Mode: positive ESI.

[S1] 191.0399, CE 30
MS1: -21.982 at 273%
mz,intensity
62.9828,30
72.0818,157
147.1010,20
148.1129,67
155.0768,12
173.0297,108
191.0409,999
Losses from the precursor: H2O to 173.0297. Retention time: 1.2 min.

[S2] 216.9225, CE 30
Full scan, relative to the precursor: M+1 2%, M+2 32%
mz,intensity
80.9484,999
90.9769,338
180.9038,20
Likely salt cluster ion: C2O2ClF3Na3+. Estimated probability 0.97. Retention time: 1.1 min.

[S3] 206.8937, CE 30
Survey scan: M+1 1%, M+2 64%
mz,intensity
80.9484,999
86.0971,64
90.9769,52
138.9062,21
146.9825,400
Reads as inorganic or metal-containing ion. Estimated probability 0.80. Retention time: 1.2 min.

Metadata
Sample origin: Homo sapiens
MS platform: Agilent 6545 QTOF
Material: breast cancer cells
Strain: MDA-MB-231
Genotype: control (empty vector)
Extract: 80% methanol
Run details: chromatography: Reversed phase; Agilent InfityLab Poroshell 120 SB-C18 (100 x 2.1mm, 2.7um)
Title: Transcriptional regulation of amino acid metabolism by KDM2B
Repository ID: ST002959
